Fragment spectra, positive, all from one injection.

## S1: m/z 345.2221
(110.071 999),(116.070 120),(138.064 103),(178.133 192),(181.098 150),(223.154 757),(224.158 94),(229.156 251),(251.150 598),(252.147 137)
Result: Likely magnesium adduct ion: MgC13H34N2O5Na+. It comes off at 3.7 min.

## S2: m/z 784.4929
(89.061 181) [C4H9O2+],(133.085 999) [C6H13O3+],(175.098 134),(177.112 510) [C8H17O4+],(226.120 149),(230.113 199),(244.129 207),(353.217 114) [C16H33O8+],(357.213 277) [C15H33O9+],(784.496 160) [C34H74NO18+ (precursor)]
Result: [M+NH4]+ of C34H70O18; probably HO-PEG17-OH, OCCOCCOCCOCCOCCOCCOCCOCCOCCOCCOCCOCCOCCOCCOCCOCCOCCO or a near isomer. It comes off at 3.6 min.
Possible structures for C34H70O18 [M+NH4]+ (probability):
  HO-PEG17-OH, OCCOCCOCCOCCOCCOCCOCCOCCOCCOCCOCCOCCOCCOCCOCCOCCOCCO 0.43
  other 0.57

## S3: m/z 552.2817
(110.070 75),(183.146 75) [C8H20N2NaO+],(211.139 59) [C6H19N4O4+],(215.136 85) [C8H20N2NaO3+],(296.138 155),(342.146 106),(439.195 999),(440.195 89),(441.198 77),(552.277 763) [C27H39N5NaO6+ (precursor)]
Result: Likely formula C27H39N5O6 ([M+Na]+, ion C27H39N5NaO6+). This scan alone may not settle the call. It comes off at 3.7 min.
Possible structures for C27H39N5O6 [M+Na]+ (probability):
  CCC(C)C(NC(=O)C1CCCN1C(=O)C(Cc1ccccc1)NC(=O)C1CCCN1C(=O)CN)C(=O)O 0.39
  CC(C)CC(NC(=O)C1CCCN1C(=O)C(Cc1ccccc1)NC(=O)C1CCCN1C(=O)CN)C(=O)O 0.09
  other 0.52

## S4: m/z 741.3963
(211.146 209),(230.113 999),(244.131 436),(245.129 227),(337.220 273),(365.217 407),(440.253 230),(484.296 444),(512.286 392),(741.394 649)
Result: [M+H]+ of C36H52N8O9; a weak lead is CCC(C)C(NC(=O)C1CCCN1C(=O)CNC(=O)C1CCCN1C(=O)C(N)Cc1ccccc1)C(=O)N1CCCC1C(=O)NC(CC(N)=O)C(=O)O or something close to it. It comes off at 3.3 min.
Possible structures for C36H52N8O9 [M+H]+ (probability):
  CCC(C)C(NC(=O)C1CCCN1C(=O)CNC(=O)C1CCCN1C(=O)C(N)Cc1ccccc1)C(=O)N1CCCC1C(=O)NC(CC(N)=O)C(=O)O 0.51
  CC(C)CC(NC(=O)C1CCCN1C(=O)CNC(=O)C1CCCN1C(=O)C(N)Cc1ccccc1)C(=O)N1CCCC1C(=O)NC(CC(N)=O)C(=O)O (in silico) 0.03
  other 0.46

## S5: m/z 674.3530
(120.081 358) [C8H10N+],(217.133 999) [C13H17N2O+],(226.119 436) [C10H16N3O3+],(229.161 199) [C16H21O+],(245.127 658),(413.204 217),(430.229 333),(527.282 977),(528.282 224),(674.351 416) [C32H48N7O9+ (precursor)]
Result: [M+H]+ of C32H47N7O9; probably CC(C)C(NC(=O)C(CO)NC(=O)C(CCC(N)=O)NC(=O)C1CCCN1C(=O)C1CCCN1C(=O)C(N)Cc1ccccc1)C(=O)O or a near isomer. It comes off at 3.4 min.
Possible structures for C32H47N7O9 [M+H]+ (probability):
  CC(C)C(NC(=O)C(CO)NC(=O)C(CCC(N)=O)NC(=O)C1CCCN1C(=O)C1CCCN1C(=O)C(N)Cc1ccccc1)C(=O)O 0.71
  other 0.29

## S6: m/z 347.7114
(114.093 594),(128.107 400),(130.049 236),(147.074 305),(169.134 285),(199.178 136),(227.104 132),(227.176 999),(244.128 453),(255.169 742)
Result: By mass alone: 114.093 C6H12NO+. No formula scored well. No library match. It comes off at 3.5 min.

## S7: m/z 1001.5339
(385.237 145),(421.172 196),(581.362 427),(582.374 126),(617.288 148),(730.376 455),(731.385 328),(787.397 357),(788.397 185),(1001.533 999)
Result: [M+H]+ of C47H72N10O14; a weak lead is CC(C)CC(NC(=O)C(NC(=O)C1CCCN1C(=O)C(CCC(=O)O)NC(=O)C(CCC(N)=O)NC(=O)C(N)Cc1ccc(O)cc1)C(C)C)C(=O)NCC(=O)N1CCCC1C(=O)NC(C(=O)O)C(C)C or something close to it. This scan alone may not settle the call. It comes off at 3.6 min.
Possible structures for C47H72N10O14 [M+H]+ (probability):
  CC(C)CC(NC(=O)C(NC(=O)C1CCCN1C(=O)C(CCC(=O)O)NC(=O)C(CCC(N)=O)NC(=O)C(N)Cc1ccc(O)cc1)C(C)C)C(=O)NCC(=O)N1CCCC1C(=O)NC(C(=O)O)C(C)C 0.31
  other 0.69

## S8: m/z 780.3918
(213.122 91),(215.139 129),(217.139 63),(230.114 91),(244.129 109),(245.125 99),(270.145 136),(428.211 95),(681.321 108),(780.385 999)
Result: Likely formula C37H55N7O10 ([M+Na]+, ion C37H55N7NaO10+). Another ion of the same compound would help confirm this. It comes off at 3.7 min.

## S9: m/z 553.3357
(126.055 50) [C6H8NO2+],(155.120 49),(183.149 39),(195.110 61),(200.139 346) [C9H18N3O2+],(228.132 53),(229.154 999) [C11H21N2O3+],(230.158 104),(326.208 688),(327.209 107)
Result: Best ion formula, uncertain: C26H45N6O7+. This scan alone may not settle the call. It comes off at 3.5 min.
Possible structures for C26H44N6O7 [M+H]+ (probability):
  CCC(C)C(NC(=O)C(N)CC(N)=O)C(=O)N1CCCC1C(=O)N1CCCC1C(=O)NC(CC(C)C)C(=O)O 0.22
  CCC(C)C(NC(=O)C1CCCN1C(=O)C1CCCN1C(=O)C(NC(=O)C(N)CC(N)=O)C(C)CC)C(=O)O (in silico) 0.06
  other 0.72

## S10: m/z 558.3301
(126.055 41) [C6H8NO2+],(171.151 47) [C9H19N2O+],(195.113 73) [C10H15N2O2+],(199.144 57) [C10H19N2O2+],(200.141 35),(263.139 999) [C14H19N2O3+],(264.143 161),(360.191 822),(361.195 202),(362.196 29)
Result: [M+H]+ of C29H43N5O6; probably CC(C)C(N)C(=O)NC(C(=O)N1CCCC1C(=O)N1CCCC1C(=O)NC(Cc1ccccc1)C(=O)O)C(C)C or a near isomer. Class: Polypeptides. It comes off at 3.5 min.
Possible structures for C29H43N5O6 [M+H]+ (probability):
  CC(C)C(N)C(=O)NC(C(=O)N1CCCC1C(=O)N1CCCC1C(=O)NC(Cc1ccccc1)C(=O)O)C(C)C 0.77
  other 0.23

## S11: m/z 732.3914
(147.114 59) [C6H15N2O2+],(217.133 159) [C13H17N2O+],(226.156 128) [C11H20N3O2+],(244.165 875) [C11H22N3O3+],(245.169 129),(340.132 181),(344.180 123),(391.232 44),(488.286 126),(730.358 999)
Result: Likely formula C35H53N7O10 ([M+H]+, ion C35H54N7O10+). This scan alone may not settle the call. It comes off at 3.4 min.

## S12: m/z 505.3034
(86.099 60),(116.069 38),(136.076 521) [C8H10NO+],(137.078 35),(183.148 65) [C10H19N2O+],(217.136 31),(229.155 999) [C11H21N2O3+],(230.156 123),(249.159 138) [C14H21N2O2+],(250.173 39)
Result: [M+H]+ of C26H40N4O6; a weak lead is CCC(C)C(NC(=O)C1CCCN1C(=O)C(NC(=O)C(N)Cc1ccc(O)cc1)C(C)CC)C(=O)O or something close to it. It comes off at 3.5 min.
Possible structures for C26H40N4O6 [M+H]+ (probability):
  CCC(C)C(NC(=O)C1CCCN1C(=O)C(NC(=O)C(N)Cc1ccc(O)cc1)C(C)CC)C(=O)O 0.38
  CCC(C)C(NC(=O)C1CCCN1C(=O)C(CC(C)C)NC(=O)C(N)Cc1ccc(O)cc1)C(=O)O (in silico) 0.03
  CCC(C)C(NC(=O)C(N)Cc1ccc(O)cc1)C(=O)N1CCCC1C(=O)NC(CC(C)C)C(=O)O (in silico) 0.03
  other 0.56

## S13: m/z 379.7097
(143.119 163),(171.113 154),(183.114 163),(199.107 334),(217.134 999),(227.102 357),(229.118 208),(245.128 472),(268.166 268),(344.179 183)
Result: No formula scored well. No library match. It comes off at 3.7 min.

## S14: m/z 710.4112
(215.139 999) [C10H19N2O3+],(272.160 599),(280.165 384) [C14H22N3O3+],(326.171 309),(385.244 296),(393.250 275),(439.254 329),(478.266 295),(496.276 273),(710.407 520) [C33H56N7O10+ (precursor)]
Result: [M+H]+ of C33H55N7O10; a weak lead is CC(C)CC(NC(=O)C(NC(=O)C1CCCN1C(=O)C(N)CCC(=O)O)C(C)C)C(=O)NCC(=O)N1CCCC1C(=O)NC(C(=O)O)C(C)C or something close to it. Class: Polypeptides. It comes off at 3.4 min.
Possible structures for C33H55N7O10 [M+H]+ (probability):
  CC(C)CC(NC(=O)C(NC(=O)C1CCCN1C(=O)C(N)CCC(=O)O)C(C)C)C(=O)NCC(=O)N1CCCC1C(=O)NC(C(=O)O)C(C)C 0.66
  other 0.34

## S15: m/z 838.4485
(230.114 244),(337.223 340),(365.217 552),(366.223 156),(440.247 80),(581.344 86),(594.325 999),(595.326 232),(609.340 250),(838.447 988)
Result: [M+H]+ of C41H59N9O10; a weak lead is CCC(C)C(NC(=O)C1CCCN1C(=O)CNC(=O)C1CCCN1C(=O)C(Cc1ccccc1)NC(=O)C1CCCN1)C(=O)N1CCCC1C(=O)NC(CC(N)=O)C(=O)O or something close to it. Class: Peptidomimetics. It comes off at 3.5 min.
Possible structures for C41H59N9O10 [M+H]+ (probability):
  CCC(C)C(NC(=O)C1CCCN1C(=O)CNC(=O)C1CCCN1C(=O)C(Cc1ccccc1)NC(=O)C1CCCN1)C(=O)N1CCCC1C(=O)NC(CC(N)=O)C(=O)O 0.51
  CC(C)CC(NC(=O)C1CCCN1C(=O)CNC(=O)C1CCCN1C(=O)C(Cc1ccccc1)NC(=O)C1CCCN1)C(=O)N1CCCC1C(=O)NC(CC(N)=O)C(=O)O (in silico) 0.05
  other 0.44

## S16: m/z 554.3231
(183.147 70),(195.110 91),(200.139 332) [C9H18N3O2+],(228.134 76) [C10H18N3O3+],(229.154 999) [C11H21N2O3+],(230.156 103),(263.137 724),(326.207 860),(327.208 184),(360.191 557)
Result: Best ion formula, uncertain: C26H44N5O8+. It comes off at 3.5 min.

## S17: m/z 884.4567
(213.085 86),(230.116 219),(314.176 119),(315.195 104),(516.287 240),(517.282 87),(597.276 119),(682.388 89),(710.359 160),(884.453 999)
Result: No formula scored well. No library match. It comes off at 3.4 min.

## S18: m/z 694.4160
(147.076 57) [C5H11N2O3+],(169.134 74) [C9H17N2O+],(197.129 73) [C10H17N2O2+],(227.176 91) [C12H23N2O2+],(244.128 999),(245.132 122),(255.170 220) [C13H23N2O3+],(352.222 94),(440.252 110),(451.288 63)
Result: Likely formula C33H55N7O9 ([M+H]+, ion C33H56N7O9+). It comes off at 3.5 min.

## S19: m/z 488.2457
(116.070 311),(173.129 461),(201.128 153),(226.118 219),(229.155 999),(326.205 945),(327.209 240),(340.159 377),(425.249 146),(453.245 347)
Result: By mass alone: 116.070 C5H10NO2+. No formula scored well. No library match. It comes off at 3.8 min.

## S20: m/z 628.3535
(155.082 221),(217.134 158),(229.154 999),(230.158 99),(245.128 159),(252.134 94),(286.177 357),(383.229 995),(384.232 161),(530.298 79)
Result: [M+H]+ of C32H46N6O7; a weak lead is Isoleucine, L-prolyl-phenylalanyl-prolylglycyl-prolyl-, CCC(C)C(NC(=O)C1CCCN1C(=O)CNC(=O)C1CCCN1C(=O)C(Cc1ccccc1)NC(=O)C1CCCN1)C(=O)O or something close to it. What was isolated is the M+1 isotope of that ion. It comes off at 3.6 min.

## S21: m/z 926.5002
(197.128 65) [C10H17N2O2+],(245.113 62),(373.173 134),(486.265 62),(554.330 118),(654.388 59),(682.392 609),(683.397 194),(684.396 104),(926.500 999) [C45H68N9O12+ (precursor)]
Result: Likely formula C45H67N9O12 ([M+H]+, ion C45H68N9O12+). This scan alone may not settle the call. It comes off at 3.6 min.

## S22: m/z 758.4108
(217.133 110) [C13H17N2O+],(227.102 188),(245.129 101) [C14H17N2O2+],(268.164 117),(344.181 999),(345.185 154),(491.248 57),(588.302 333),(589.303 105),(758.411 108) [C37H56N7O10+ (precursor)]
Result: Likely formula C37H55N7O10 ([M+H]+, ion C37H56N7O10+). Class: Carboxylic acids and derivatives. It comes off at 3.6 min.
Possible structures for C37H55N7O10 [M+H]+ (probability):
  CC(NC(=O)C(N)C(C)C)C(=O)N1CCCC1C(=O)NC(Cc1ccccc1)C(=O)N1CCCC1C(=O)NC(CCC(=O)O)C(=O)NC(C(=O)O)C(C)C (in silico) 0.22
  other 0.78

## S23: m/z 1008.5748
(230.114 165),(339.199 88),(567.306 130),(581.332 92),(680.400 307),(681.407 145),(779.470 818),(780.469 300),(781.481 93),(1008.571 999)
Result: [M+H]+ of C46H77N11O14; a weak lead is CCC(C)C(NC(=O)C(CCC(=O)O)NC(=O)C(CC(C)C)NC(=O)C(CCC(N)=O)NC(=O)C1CCCN1C(=O)C(N)C(C)C)C(=O)NC(C(=O)N1CCCC1C(=O)NC(CC(N)=O)C(=O)O)C(C)C or something close to it. It comes off at 3.6 min.
Possible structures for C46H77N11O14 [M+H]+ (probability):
  CCC(C)C(NC(=O)C(CCC(=O)O)NC(=O)C(CC(C)C)NC(=O)C(CCC(N)=O)NC(=O)C1CCCN1C(=O)C(N)C(C)C)C(=O)NC(C(=O)N1CCCC1C(=O)NC(CC(N)=O)C(=O)O)C(C)C 0.60
  other 0.40

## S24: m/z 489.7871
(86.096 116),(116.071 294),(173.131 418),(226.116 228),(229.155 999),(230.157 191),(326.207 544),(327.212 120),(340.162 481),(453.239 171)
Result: By mass alone: 116.071 C5H10NO2+, 86.096 C5H12N+. No formula scored well. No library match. It comes off at 3.7 min.

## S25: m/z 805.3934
(226.115 51) [C5H16N5O5+],(279.118 55),(323.171 86),(410.205 41),(428.212 113),(430.226 84),(527.282 999),(528.283 255),(529.284 54),(805.392 121) [C37H57N8O10S+ (precursor)]
Result: Likely formula C37H56N8O10S ([M+H]+, ion C37H57N8O10S+). It comes off at 3.5 min.
Possible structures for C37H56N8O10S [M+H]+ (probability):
  CSCCC(N)C(=O)NC(Cc1ccccc1)C(=O)N1CCCC1C(=O)N1CCCC1C(=O)NC(CCC(N)=O)C(=O)NC(CO)C(=O)NC(C(=O)O)C(C)C (in silico) 0.21
  other 0.79

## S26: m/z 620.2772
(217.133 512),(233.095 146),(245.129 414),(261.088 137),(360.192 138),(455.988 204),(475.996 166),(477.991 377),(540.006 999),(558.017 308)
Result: Likely formula C29H41N5O8S ([M+H]+, ion C29H42N5O8S+). Much of the strong signal is not assigned to this ion. It comes off at 3.6 min.

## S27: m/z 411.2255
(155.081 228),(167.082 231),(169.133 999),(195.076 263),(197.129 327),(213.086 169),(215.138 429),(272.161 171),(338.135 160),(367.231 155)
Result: Ranked ion formulas (unconfirmed): C24H31N2O4+ (score 0.09, explains 88%). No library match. It comes off at 3.7 min.

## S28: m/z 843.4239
(169.135 10) [C9H17N2O+],(215.138 24),(272.156 11),(338.133 10),(437.204 21),(438.205 17),(550.289 11),(603.347 20),(744.353 20),(843.421 999) [C38H60N8NaO12+ (precursor)]
Result: Likely formula C38H60N8O12 ([M+Na]+, ion C38H60N8NaO12+). Another ion of the same compound would help confirm this. It comes off at 3.7 min.

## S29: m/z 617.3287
(152.083 272) [C7H10N3O+],(155.083 400) [C7H11N2O2+],(183.151 999) [C10H19N2O+],(211.145 634) [C11H19N2O2+],(244.095 340),(244.129 283) [C10H18N3O4+],(247.156 279),(265.165 341),(293.162 584),(316.188 546)
Result: Best ion formula, uncertain: C30H45N6O8+. It comes off at 3.5 min.

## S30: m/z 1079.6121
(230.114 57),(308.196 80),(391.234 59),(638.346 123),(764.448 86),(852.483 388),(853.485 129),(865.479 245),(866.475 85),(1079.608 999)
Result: Best ion formula, uncertain: C49H83N12O15+. It comes off at 3.5 min.
Possible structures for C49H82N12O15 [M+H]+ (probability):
  CCC(C)C(NC(=O)C(N)CC(N)=O)C(=O)N1CCCC1C(=O)N1CCCC1C(=O)NC(CC(C)C)C(=O)NC(C(=O)NC(CCC(N)=O)C(=O)NC(C(=O)N1CCCC1C(=O)NC(C(=O)O)C(C)C)C(C)O)C(C)O 0.19
  other 0.81

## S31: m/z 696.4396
(89.059 298) [C4H9O2+ (*CCOCCO)],(131.071 92) [C6H11O3+],(133.086 999) [C6H13O3+ (*CCOCCOCCO)],(175.097 75) [C8H15O4+],(177.112 664) [C8H17O4+ (*CCOCCOCCOCCO)],(221.139 151) [C10H21O5+ (*CCOCCOCCOCCOCCO)],(230.113 215),(255.134 60),(679.411 77) [C30H63O16+ (NH3 lost)],(696.441 67) [C30H66NO16+ (precursor)]
Result: Likely HO-PEG15-OH, OCCOCCOCCOCCOCCOCCOCCOCCOCCOCCOCCOCCOCCOCCOCCO (C30H62O16, [M+NH4]+). Class: Organooxygen compounds. It comes off at 3.4 min.
Possible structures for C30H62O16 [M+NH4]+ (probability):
  HO-PEG15-OH, OCCOCCOCCOCCOCCOCCOCCOCCOCCOCCOCCOCCOCCOCCOCCO 0.72
  other 0.28

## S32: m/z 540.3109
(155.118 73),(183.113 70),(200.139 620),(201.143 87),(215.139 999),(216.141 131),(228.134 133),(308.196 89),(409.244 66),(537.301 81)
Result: Ranked ion formulas (unconfirmed): C27H46N3O6S+ (score 0.24, explains 90%). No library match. It comes off at 3.5 min.

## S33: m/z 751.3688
(166.085 323) [C9H12NO2+],(197.128 208) [C10H17N2O2+],(233.128 219) [C13H17N2O2+],(261.124 380),(263.138 572) [C14H19N2O3+],(326.171 492) [C15H24N3O5+],(360.192 343),(489.235 999),(490.238 360),(751.366 660) [C38H51N6O10+ (precursor)]
Result: [M+H]+ of C38H50N6O10; probably CC(C)C(NC(=O)C1CCCN1C(=O)C(N)Cc1ccc(O)cc1)C(=O)NC(CCC(=O)O)C(=O)N1CCCC1C(=O)NC(Cc1ccccc1)C(=O)O or a near isomer. Class: Carboxylic acids and derivatives. It comes off at 3.6 min.
Possible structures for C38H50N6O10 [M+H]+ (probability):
  CC(C)C(NC(=O)C1CCCN1C(=O)C(N)Cc1ccc(O)cc1)C(=O)NC(CCC(=O)O)C(=O)N1CCCC1C(=O)NC(Cc1ccccc1)C(=O)O 0.77
  other 0.23

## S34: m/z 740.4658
(89.060 225) [C4H9O2+],(133.085 999) [C6H13O3+],(177.113 702) [C8H17O4+],(230.113 582),(337.224 200) [C16H33O7+],(365.218 279) [C17H33O8+],(484.292 269),(512.288 379),(723.440 168) [C32H67O17+ (NH3 lost)],(740.464 183) [C32H70NO17+ (precursor)]
Result: Tentatively HO-PEG16-OH, OCCOCCOCCOCCOCCOCCOCCOCCOCCOCCOCCOCCOCCOCCOCCOCCO (C32H66O17, [M+NH4]+). It comes off at 3.5 min.
Possible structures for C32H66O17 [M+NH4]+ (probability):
  HO-PEG16-OH, OCCOCCOCCOCCOCCOCCOCCOCCOCCOCCOCCOCCOCCOCCOCCOCCO 0.64
  other 0.36

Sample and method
Acquired on: maXis
Sample metadata: treatment: Chenodeoxycholic acid; time: 24 h; setting: bioreactor
Project: Bile Acid Bioreactor Samples
